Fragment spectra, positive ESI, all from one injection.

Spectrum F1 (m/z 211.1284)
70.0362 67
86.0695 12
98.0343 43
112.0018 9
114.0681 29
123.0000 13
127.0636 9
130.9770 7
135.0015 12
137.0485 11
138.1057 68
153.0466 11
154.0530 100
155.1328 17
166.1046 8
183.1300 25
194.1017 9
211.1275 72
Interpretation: No confident match or formula. tR 0.1 min.

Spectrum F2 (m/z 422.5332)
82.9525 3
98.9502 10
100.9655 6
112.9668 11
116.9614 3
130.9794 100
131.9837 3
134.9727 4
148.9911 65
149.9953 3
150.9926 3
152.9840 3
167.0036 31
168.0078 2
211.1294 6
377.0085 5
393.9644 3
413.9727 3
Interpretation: Likely inorganic or metal-containing ion. (p = 0.80). tR 0.1 min.

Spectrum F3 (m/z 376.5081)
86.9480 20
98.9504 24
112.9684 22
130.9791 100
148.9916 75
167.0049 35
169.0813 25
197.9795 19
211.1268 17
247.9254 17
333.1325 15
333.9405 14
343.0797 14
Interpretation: Likely inorganic or metal-containing ion. This scan alone may not settle the call. (p = 0.78). tR 0.1 min.

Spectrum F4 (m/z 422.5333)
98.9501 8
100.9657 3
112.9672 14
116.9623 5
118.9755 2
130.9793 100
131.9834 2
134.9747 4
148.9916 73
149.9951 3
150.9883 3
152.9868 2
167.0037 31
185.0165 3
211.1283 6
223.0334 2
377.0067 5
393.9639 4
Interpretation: Likely inorganic or metal-containing ion. (p = 0.80). tR 0.1 min.

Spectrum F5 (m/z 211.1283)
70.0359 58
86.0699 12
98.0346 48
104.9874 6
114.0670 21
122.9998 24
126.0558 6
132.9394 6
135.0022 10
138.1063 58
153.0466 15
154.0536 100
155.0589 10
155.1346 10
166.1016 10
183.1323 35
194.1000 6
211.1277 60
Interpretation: Losses from the precursor: CO to 183.1323. Small ions: 98.0346 C3H4N3O+. tR 0.1 min.

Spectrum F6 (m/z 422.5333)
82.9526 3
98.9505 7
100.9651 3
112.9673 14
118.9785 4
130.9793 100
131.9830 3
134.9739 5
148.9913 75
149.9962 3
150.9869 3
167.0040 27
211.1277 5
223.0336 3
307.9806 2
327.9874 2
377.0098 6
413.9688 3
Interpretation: Likely inorganic or metal-containing ion. (p = 0.80). tR 0.1 min.

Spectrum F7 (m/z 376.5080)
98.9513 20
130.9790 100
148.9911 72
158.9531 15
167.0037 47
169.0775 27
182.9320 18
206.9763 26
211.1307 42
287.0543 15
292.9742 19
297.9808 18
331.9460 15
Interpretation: Likely inorganic or metal-containing ion. This scan alone may not settle the call. (p = 0.78). tR 0.1 min.

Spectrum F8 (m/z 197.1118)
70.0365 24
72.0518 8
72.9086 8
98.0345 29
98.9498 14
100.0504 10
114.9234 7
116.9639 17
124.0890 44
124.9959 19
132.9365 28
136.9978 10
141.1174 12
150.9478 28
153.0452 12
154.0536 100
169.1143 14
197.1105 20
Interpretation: Small ions: 100.0504 C3H6N3O+. tR 0.1 min.

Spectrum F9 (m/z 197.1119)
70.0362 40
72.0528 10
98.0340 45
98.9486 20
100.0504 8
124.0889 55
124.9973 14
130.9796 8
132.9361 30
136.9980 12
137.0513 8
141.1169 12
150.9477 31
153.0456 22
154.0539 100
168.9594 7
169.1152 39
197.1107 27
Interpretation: Small ions: 100.0504 C3H6N3O+. tR 0.2 min.

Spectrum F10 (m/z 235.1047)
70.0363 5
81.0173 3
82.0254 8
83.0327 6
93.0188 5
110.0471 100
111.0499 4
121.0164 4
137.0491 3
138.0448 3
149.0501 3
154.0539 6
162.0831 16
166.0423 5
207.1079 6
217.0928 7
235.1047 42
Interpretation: Ranked ion formulas (unconfirmed): C7H15N4O5+, score 0.30. tR 0.3 min.

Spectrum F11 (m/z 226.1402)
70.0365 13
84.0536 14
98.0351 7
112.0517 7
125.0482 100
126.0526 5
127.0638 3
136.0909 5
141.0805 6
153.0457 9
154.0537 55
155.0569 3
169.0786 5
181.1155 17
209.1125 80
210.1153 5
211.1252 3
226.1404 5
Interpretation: Losses from the precursor: NH3 to 209.1125. tR 0.3 min.

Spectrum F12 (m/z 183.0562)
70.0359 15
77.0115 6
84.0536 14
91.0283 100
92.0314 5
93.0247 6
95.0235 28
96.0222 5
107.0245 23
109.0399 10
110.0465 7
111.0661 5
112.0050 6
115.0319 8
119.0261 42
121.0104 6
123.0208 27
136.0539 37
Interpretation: Small ions: 111.0661 C4H7N4+. tR 0.3 min.

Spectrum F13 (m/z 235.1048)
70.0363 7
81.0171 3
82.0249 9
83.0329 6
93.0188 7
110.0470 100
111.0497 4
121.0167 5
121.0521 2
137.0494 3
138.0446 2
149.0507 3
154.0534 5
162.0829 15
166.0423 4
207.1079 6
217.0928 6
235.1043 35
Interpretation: Ranked ion formulas (unconfirmed): C7H15N4O5+, score 0.43. tR 0.3 min.

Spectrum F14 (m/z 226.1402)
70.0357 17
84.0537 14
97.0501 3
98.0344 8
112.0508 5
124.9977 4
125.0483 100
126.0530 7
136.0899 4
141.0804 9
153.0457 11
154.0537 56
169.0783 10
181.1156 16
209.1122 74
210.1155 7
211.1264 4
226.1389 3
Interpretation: Losses from the precursor: NH3 to 209.1122. tR 0.3 min.

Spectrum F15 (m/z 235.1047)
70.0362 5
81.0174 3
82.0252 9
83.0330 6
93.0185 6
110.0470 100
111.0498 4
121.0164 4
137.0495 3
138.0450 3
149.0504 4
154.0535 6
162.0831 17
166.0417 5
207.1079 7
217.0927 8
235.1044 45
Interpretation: Ranked ion formulas (unconfirmed): C7H15N4O5+, score 0.45. tR 0.3 min.

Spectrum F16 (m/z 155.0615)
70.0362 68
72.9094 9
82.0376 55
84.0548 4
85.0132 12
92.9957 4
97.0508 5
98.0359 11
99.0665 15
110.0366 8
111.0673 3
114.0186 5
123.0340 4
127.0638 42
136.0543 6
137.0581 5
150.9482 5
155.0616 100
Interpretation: No annotation. tR 0.4 min.

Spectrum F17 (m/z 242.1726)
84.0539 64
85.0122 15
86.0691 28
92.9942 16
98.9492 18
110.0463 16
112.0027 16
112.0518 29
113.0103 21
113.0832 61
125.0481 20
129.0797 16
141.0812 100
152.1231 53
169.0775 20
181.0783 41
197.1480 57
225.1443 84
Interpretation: No annotation. tR 0.6 min.

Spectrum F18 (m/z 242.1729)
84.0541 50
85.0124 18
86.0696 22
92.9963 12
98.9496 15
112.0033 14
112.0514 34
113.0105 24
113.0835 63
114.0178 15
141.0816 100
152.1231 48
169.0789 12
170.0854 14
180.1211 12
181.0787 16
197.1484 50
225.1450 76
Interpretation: Losses from the precursor: NH3 to 225.1450. tR 0.6 min.

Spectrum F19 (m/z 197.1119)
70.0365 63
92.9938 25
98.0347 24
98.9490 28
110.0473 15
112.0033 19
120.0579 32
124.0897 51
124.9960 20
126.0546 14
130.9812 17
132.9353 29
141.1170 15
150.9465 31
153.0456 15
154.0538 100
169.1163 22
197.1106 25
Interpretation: Losses from the precursor: CO to 169.1163. tR 0.6 min.

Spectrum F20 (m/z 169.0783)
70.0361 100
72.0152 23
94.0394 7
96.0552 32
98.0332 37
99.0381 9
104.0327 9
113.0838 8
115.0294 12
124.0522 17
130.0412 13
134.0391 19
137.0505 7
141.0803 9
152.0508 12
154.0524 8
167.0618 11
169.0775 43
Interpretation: Losses from the precursor: NH3 to 152.0508. tR 0.6 min.

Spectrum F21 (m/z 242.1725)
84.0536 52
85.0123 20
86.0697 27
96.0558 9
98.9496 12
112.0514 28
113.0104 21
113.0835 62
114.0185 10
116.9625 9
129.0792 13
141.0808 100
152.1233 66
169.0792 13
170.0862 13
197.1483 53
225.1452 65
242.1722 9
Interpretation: Losses from the precursor: NH3 to 225.1452. tR 0.6 min.

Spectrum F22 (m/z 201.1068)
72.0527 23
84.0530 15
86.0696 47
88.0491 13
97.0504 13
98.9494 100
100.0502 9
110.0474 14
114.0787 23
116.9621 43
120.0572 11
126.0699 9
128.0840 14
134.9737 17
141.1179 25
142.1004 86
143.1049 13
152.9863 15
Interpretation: Unassigned. tR 0.6 min.

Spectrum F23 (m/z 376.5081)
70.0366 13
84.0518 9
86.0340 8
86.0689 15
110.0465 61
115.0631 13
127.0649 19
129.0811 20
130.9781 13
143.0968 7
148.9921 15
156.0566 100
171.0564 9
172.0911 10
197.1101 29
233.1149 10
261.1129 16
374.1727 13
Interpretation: Likely inorganic or metal-containing ion. This scan alone may not settle the call. (p = 0.74). tR 0.7 min.

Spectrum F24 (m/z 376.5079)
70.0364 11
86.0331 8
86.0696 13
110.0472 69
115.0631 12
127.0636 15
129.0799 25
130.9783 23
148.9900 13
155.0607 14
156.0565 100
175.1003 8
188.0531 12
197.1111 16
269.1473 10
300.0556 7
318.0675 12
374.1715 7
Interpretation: Likely inorganic or metal-containing ion. This scan alone may not settle the call. (p = 0.78). tR 0.7 min.

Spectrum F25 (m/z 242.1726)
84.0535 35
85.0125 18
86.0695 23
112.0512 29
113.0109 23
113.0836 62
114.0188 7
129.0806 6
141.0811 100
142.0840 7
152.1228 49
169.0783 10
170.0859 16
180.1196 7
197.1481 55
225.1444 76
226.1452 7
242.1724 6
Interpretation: Losses from the precursor: NH3 to 225.1444. tR 0.7 min.

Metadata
Species named by the depositors: Skin microbe isolates
Instrument: impact HD
Run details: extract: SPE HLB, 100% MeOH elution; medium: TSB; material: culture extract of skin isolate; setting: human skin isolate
Title: Human Skin Microbiome Isolates
